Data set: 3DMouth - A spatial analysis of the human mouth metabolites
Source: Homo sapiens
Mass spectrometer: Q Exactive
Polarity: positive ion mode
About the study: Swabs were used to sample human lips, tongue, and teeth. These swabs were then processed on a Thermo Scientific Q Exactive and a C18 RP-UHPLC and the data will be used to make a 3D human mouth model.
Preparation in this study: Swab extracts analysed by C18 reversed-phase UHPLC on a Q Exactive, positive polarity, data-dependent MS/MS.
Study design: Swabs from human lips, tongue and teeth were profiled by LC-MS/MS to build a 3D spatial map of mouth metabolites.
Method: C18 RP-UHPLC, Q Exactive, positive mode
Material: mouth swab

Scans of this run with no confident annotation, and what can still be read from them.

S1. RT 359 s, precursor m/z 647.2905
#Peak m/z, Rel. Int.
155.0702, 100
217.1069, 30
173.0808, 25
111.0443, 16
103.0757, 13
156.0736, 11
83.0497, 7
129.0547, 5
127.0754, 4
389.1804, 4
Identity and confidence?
Formula candidates: C30H47O15+ (92% of fragment height).

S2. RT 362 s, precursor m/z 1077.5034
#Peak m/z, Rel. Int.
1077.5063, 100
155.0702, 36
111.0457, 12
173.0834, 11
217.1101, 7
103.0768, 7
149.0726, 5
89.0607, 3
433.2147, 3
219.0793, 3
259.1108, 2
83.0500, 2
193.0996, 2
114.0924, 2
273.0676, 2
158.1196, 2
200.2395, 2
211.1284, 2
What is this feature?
Small ions: 114.0924 C6H12NO+, 103.0768 C5H11O2+, 89.0607 C4H9O2+, 83.0500 C5H7O+.

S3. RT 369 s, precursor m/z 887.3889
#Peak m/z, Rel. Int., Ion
887.3878, 100, C40H64NaO20+ (precursor)
155.0702, 31, 
173.0809, 10, 
103.0757, 7, C5H11O2+
111.0457, 7, 
217.1069, 6, 
433.2066, 4, 
83.0497, 3, C5H7O+
149.0715, 3, 
156.0736, 2, 
129.0562, 2, C6H9O3+
89.0611, 2, C4H9O2+
389.1867, 2, 
261.1374, 2, 
219.0798, 2, 
218.1136, 2, 
127.0771, 2, 
101.0612, 1, C5H9O2+
What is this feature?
Ion C40H64NaO20+, likely [M+Na]+ of C40H64O20; structure open. Another ion of the same compound would help confirm this.

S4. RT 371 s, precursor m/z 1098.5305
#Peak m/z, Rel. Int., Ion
155.0702, 100, 
173.0808, 21, 
217.1069, 20, C10H17O5+
111.0443, 16, C6H7O2+
156.0736, 7, 
83.0497, 6, C5H7O+
433.2067, 5, C20H33O10+
129.0547, 4, C6H9O3+
127.0755, 4, C7H11O2+
1081.5070, 4, C50H81O25+
What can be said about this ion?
Ion C50H84NO25+, likely [M+NH4]+ of C50H80O25; structure open.

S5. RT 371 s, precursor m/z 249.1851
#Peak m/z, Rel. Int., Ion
249.1847, 100, C16H25O2+ (precursor)
193.1223, 69, C12H17O2+
137.0597, 10, C8H9O2+
194.1256, 10, 
223.0753, 8, 
167.0855, 8, 
195.0805, 6, 
Which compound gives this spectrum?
Best ion formula, uncertain: C16H25O2+. The call may need more than this one scan.
Candidates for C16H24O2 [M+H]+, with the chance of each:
0.23 3',5'-Bis(tert-butyl)-4'-hydroxyacetophenone, CC(=O)c1cc(C(C)(C)C)c(O)c(C(C)(C)C)c1
0.77 not listed

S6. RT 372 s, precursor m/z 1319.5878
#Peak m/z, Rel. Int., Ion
1319.5870, 100, C60H96NaO30+ (precursor)
155.0702, 29, 
156.0737, 9, 
111.0444, 7, C6H7O2+
173.0809, 5, 
217.1067, 5, 
670.2809, 4, 
669.7820, 4, 
83.0499, 3, C5H7O+
157.0749, 3, 
668.7838, 3, 
669.2847, 3, 
218.1118, 2, 
670.7849, 2, 
671.2916, 2, 
174.0852, 2, 
127.0759, 2, C7H11O2+
129.0553, 2, C6H9O3+
Annotation?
Ion C60H96NaO30+, likely [2M+Na]+ of C30H48O15; structure open. Likely class: Carboxylic acids and derivatives. Another ion of the same compound would help confirm this.

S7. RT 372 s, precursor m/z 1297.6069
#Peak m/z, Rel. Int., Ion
155.0701, 100, 
173.0807, 21, 
217.1068, 19, C10H17O5+
111.0443, 18, C6H7O2+
83.0496, 8, C5H7O+
156.0734, 7, 
127.0754, 5, C7H11O2+
Which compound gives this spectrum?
Best ion formula, uncertain: C60H97O30+.

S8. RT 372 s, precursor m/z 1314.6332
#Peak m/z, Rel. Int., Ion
155.0700, 100, 
173.0807, 21, 
111.0442, 18, C6H7O2+
217.1068, 18, C10H17O5+
83.0496, 7, C5H7O+
156.0734, 7, 
127.0754, 5, C7H11O2+
Which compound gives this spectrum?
Ion C60H100NO30+, likely [2M+NH4]+ of C30H48O15; structure open. Likely class: Carboxylic acids and derivatives. Another ion of the same compound would help confirm this.

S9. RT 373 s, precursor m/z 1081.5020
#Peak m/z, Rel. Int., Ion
155.0702, 100, 
173.0808, 21, 
217.1069, 19, C10H17O5+
111.0443, 17, C6H7O2+
83.0497, 8, C5H7O+
156.0736, 7, 
129.0547, 6, C6H9O3+
127.0754, 5, C7H11O2+
433.2070, 5, C20H33O10+
What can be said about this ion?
Best ion formula, uncertain: C50H81O25+.

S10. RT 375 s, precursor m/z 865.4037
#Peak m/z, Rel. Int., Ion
155.0702, 100, 
217.1069, 23, C10H17O5+
173.0808, 23, 
111.0443, 16, C6H7O2+
83.0497, 8, C5H7O+
156.0736, 7, 
433.2065, 7, C20H33O10+
865.4047, 6, C40H65O20+ (precursor)
129.0546, 5, C6H9O3+
127.0755, 5, C7H11O2+
389.1806, 5, C18H29O9+
103.0757, 4, C5H11O2+
What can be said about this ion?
Best ion formula, uncertain: C40H65O20+.

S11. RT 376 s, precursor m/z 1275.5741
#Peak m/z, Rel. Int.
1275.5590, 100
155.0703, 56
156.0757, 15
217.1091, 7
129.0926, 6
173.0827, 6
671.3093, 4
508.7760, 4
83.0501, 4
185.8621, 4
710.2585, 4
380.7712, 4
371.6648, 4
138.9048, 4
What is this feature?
Small ions: 129.0926 C7H13O2+, 83.0501 C5H7O+.

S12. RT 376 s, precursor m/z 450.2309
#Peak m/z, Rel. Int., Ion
155.0702, 100, 
433.2066, 74, C20H33O10+
173.0808, 21, 
434.2100, 20, 
217.1070, 17, C10H17O5+
111.0443, 13, C6H7O2+
156.0736, 10, 
389.1801, 9, C18H29O9+
83.0496, 5, C5H7O+
Annotation?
Likely 1,4,7,14,17,20-hexaoxacyclohexacosane-8,13,21,26-tetrone, O=C1CCCCC(=O)OCCOCCOC(=O)CCCCC(=O)OCCOCCO1 (C20H32O10, [M+NH4]+). Likely class: Carboxylic acids and derivatives.
Candidates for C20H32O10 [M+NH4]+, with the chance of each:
0.74 1,4,7,14,17,20-hexaoxacyclohexacosane-8,13,21,26-tetrone, O=C1CCCCC(=O)OCCOCCOC(=O)CCCCC(=O)OCCOCCO1
0.26 not listed

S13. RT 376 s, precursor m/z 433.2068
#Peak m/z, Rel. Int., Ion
155.0702, 100, 
433.2066, 27, C20H33O10+ (precursor)
173.0808, 22, 
111.0443, 16, C6H7O2+
217.1069, 15, C10H17O5+
156.0735, 10, 
83.0497, 7, C5H7O+
389.1803, 7, C18H29O9+
127.0754, 5, C7H11O2+
Identity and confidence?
Tentatively 1,4,7,14,17,20-hexaoxacyclohexacosane-8,13,21,26-tetrone, O=C1CCCCC(=O)OCCOCCOC(=O)CCCCC(=O)OCCOCCO1 (C20H32O10, [M+H]+). Likely class: Carboxylic acids and derivatives.
Candidates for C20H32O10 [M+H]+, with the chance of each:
0.67 1,4,7,14,17,20-hexaoxacyclohexacosane-8,13,21,26-tetrone, O=C1CCCCC(=O)OCCOCCOC(=O)CCCCC(=O)OCCOCCO1
0.33 not listed

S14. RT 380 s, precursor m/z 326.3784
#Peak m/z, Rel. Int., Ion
326.3780, 100, C22H48N+ (precursor)
214.2529, 16, C14H32N+
102.1281, 6, C6H16N+
215.2563, 3, 
123.0807, 1, 
151.0867, 1, 
Identity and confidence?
Best ion formula, uncertain: C22H48N+.

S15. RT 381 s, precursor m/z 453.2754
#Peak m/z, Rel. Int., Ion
123.0806, 100, C8H11O+
193.0607, 94, C9H9N2O3+
315.1336, 58, C17H19N2O4+
83.0861, 30, C6H11+
175.0502, 19, C9H7N2O2+
316.1370, 13, 
194.0642, 11, 
124.0839, 9, 
371.1965, 6, C21H27N2O4+
297.1230, 6, C17H17N2O3+
Identity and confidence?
Best ion formula, uncertain: C27H37N2O4+.

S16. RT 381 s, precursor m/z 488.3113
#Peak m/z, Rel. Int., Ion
193.0608, 100, C9H9N2O3+
123.0806, 91, C8H11O+
315.1337, 80, C17H19N2O4+
83.0861, 27, C6H11+
371.1964, 24, C21H27N2O4+
316.1370, 18, 
453.2746, 12, C27H37N2O4+
175.0501, 12, C9H7N2O2+
194.0642, 11, 
124.0839, 8, 
372.1996, 6, 
297.1230, 6, 
454.2780, 5, 
What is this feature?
Ion C27H42N3O5+, likely [M+NH4]+ of C27H38N2O5; structure open.

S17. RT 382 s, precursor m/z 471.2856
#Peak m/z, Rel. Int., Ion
123.0806, 100, C8H11O+
193.0608, 98, C9H9N2O3+
315.1336, 63, C17H19N2O4+
83.0861, 22, C6H11+
175.0502, 16, C9H7N2O2+
316.1369, 13, 
194.0642, 10, 
124.0839, 9, 
371.1962, 9, C21H27N2O4+
103.0757, 8, C5H11O2+
297.1230, 5, C17H17N2O3+
What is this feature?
Best ion formula, uncertain: C27H39N2O5+.

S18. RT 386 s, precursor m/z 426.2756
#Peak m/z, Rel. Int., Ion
426.2750, 100, C25H36N3O3+ (precursor)
370.2124, 67, C21H28N3O3+
248.1438, 66, C18H18N+
100.0773, 41, 
123.0807, 34, C8H11O+
75.1012, 28, 
371.2155, 20, 
103.0758, 17, C5H11O2+
89.0614, 15, 
249.1421, 12, 
121.0667, 11, 
133.0879, 9, 
214.2180, 4, C13H28NO+
95.0869, 4, C7H11+
87.0451, 4, C4H7O2+
165.0928, 3, C10H13O2+
Annotation?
Best ion formula, uncertain: C25H36N3O3+.

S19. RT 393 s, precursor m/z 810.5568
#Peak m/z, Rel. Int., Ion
89.0602, 100, C4H9O2+
133.0860, 65, C6H13O3+
87.0446, 30, C4H7O2+
291.2315, 25, C19H31O2+
247.2055, 22, C17H27O+
155.0702, 20, 
85.1017, 19, C6H13+
177.1123, 18, C8H17O4+
121.0649, 12, C8H9O+
103.0757, 11, C5H11O2+
131.0704, 11, C6H11O3+
147.0804, 9, C10H11O+
173.0809, 6, 
165.0911, 6, C10H13O2+
175.0971, 6, C8H15O4+
149.0961, 5, C10H13O+
217.1066, 5, C10H17O5+
292.2349, 5, 
Best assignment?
Tentatively CCCCCCCCCc1ccc(OCCOCCOCCOCCOCCOCCOCCOCCOCCOCCOCCOCCOCCO)cc1 or a related isomer (C41H76O14, [M+NH4]+).
Candidates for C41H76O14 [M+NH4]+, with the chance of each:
0.23 CCCCCCCCCc1ccc(OCCOCCOCCOCCOCCOCCOCCOCCOCCOCCOCCOCCOCCO)cc1
0.05 CCCCCCC(C)(C)c1ccc(OCCOCCOCCOCCOCCOCCOCCOCCOCCOCCOCCOCCOCCO)cc1
0.05 CCC(C)CCC(CC)c1ccc(OCCOCCOCCOCCOCCOCCOCCOCCOCCOCCOCCOCCOCCO)cc1
0.03 CCCCCC(C)(CC)c1ccc(OCCOCCOCCOCCOCCOCCOCCOCCOCCOCCOCCOCCOCCO)cc1
0.64 not listed

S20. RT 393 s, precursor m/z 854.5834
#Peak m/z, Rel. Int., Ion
89.0602, 100, C4H9O2+
133.0859, 67, C6H13O3+
87.0446, 33, C4H7O2+
291.2315, 24, C19H31O2+
247.2054, 21, C17H27O+
85.1017, 19, C6H13+
155.0701, 19, 
103.0757, 16, C5H11O2+
177.1122, 16, C8H17O4+
131.0703, 12, C6H11O3+
121.0649, 11, C8H9O+
147.0804, 11, C10H11O+
175.0970, 6, C8H15O4+
149.0960, 6, C10H13O+
165.0911, 6, C10H13O2+
292.2348, 5, 
217.1067, 5, C10H17O5+
173.0808, 5, 
What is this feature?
Tentatively CCCCCCCCCc1ccc(OCCOCCOCCOCCOCCOCCOCCOCCOCCOCCOCCOCCOCCOCCO)cc1 or a related isomer (C43H80O15, [M+NH4]+).

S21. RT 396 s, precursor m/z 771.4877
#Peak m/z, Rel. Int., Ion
771.4860, 100, C39H72NaO13+ (precursor)
155.0701, 12, 
103.0757, 10, C5H11O2+
173.0809, 4, 
217.1068, 4, 
111.0443, 3, C6H7O2+
685.3757, 3, C33H58NaO13+
89.0602, 3, C4H9O2+
147.1015, 2, C7H15O3+
133.0862, 2, C6H13O3+
156.0737, 1, 
285.0099, 1, C7H9O12+
686.3823, 1, C33H59NaO13+•
199.0942, 1, C8H16NaO4+
87.0446, 1, C4H7O2+
243.1201, 1, C10H20NaO5+
121.0651, 1, C8H9O+
83.0505, 1, C5H7O+
What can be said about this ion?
Ion C39H72NaO13+, likely [M+Na]+ of C39H72O13; structure open. Another ion of the same compound would help confirm this.

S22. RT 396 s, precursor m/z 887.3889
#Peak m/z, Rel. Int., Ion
887.3878, 100, C40H64NaO20+ (precursor)
155.0702, 72, 
173.0809, 17, 
103.0758, 16, C5H11O2+
111.0443, 15, C6H7O2+
217.1071, 14, C10H17O5+
83.0498, 7, C5H7O+
156.0736, 7, 
433.2083, 6, 
127.0755, 4, C7H11O2+
129.0547, 4, C6H9O3+
147.1014, 4, C7H15O3+
261.1321, 4, C10H22NaO6+
208.1023, 3, 
219.0769, 3, 
Annotation?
Ion C40H64NaO20+, likely [M+Na]+ of C40H64O20; structure open. Another ion of the same compound would help confirm this.

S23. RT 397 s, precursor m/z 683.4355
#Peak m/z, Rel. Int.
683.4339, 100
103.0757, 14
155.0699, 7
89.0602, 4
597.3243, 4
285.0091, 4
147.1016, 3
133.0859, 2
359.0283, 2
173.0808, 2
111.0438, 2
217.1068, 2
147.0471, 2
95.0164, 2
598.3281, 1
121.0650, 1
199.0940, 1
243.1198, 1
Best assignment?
Small ions: 89.0602 C4H9O2+.

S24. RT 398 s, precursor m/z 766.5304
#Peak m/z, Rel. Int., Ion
89.0602, 100, C4H9O2+
133.0860, 68, C6H13O3+
155.0702, 59, 
87.0446, 27, C4H7O2+
291.2315, 27, C19H31O2+
247.2054, 20, C17H27O+
177.1122, 19, C8H17O4+
85.1017, 18, C6H13+
173.0810, 16, 
121.0650, 15, C8H9O+
111.0443, 14, C6H7O2+
217.1068, 13, C10H17O5+
147.0805, 10, C10H11O+
131.0703, 9, C6H11O3+
103.0757, 9, C5H11O2+
165.0909, 7, C10H13O2+
149.0961, 6, C10H13O+
175.0969, 6, C8H15O4+
Annotation?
Tentatively CCCCCCCCCc1ccc(OCCOCCOCCOCCOCCOCCOCCOCCOCCOCCOCCOCCO)cc1 or a related isomer (C39H72O13, [M+NH4]+).
Candidates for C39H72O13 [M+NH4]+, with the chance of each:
0.33 CCCCCCCCCc1ccc(OCCOCCOCCOCCOCCOCCOCCOCCOCCOCCOCCOCCO)cc1
0.04 CCCCCCC(C)(C)c1ccc(OCCOCCOCCOCCOCCOCCOCCOCCOCCOCCOCCOCCO)cc1
0.63 not listed

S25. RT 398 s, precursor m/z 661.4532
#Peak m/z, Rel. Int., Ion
89.0602, 100, C4H9O2+
133.0860, 64, C6H13O3+
87.0446, 25, C4H7O2+
291.2316, 24, C19H31O2+
247.2054, 20, C17H27O+
85.1017, 19, C6H13+
121.0649, 18, C8H9O+
103.0757, 17, C5H11O2+
177.1122, 14, C8H17O4+
155.0702, 12, 
147.0804, 10, C10H11O+
165.0910, 9, C10H13O2+
131.0704, 8, C6H11O3+
149.0961, 6, C10H13O+
292.2350, 5, 
90.0635, 4, 
134.0894, 4, 
248.2091, 4, 
Annotation?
Tentatively CCCCCCCCCc1ccc(OCCOCCOCCOCCOCCOCCOCCOCCOCCOCCO)cc1 or a related isomer (C35H64O11, [M+H]+). Likely class: Phenol ethers.
Candidates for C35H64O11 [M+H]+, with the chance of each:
0.28 CCCCCCCCCc1ccc(OCCOCCOCCOCCOCCOCCOCCOCCOCCOCCO)cc1
0.07 CC(C)C(C)CC(C)(C)c1ccc(OCCOCCOCCOCCOCCOCCOCCOCCOCCOCCO)cc1
0.03 CCCCCCC(C)(C)c1ccc(OCCOCCOCCOCCOCCOCCOCCOCCOCCOCCO)cc1
0.03 CCC(C)CCC(CC)c1ccc(OCCOCCOCCOCCOCCOCCOCCOCCOCCOCCO)cc1
0.03 CC(C)CCCCCCc1ccc(OCCOCCOCCOCCOCCOCCOCCOCCOCCOCCO)cc1
0.56 not listed
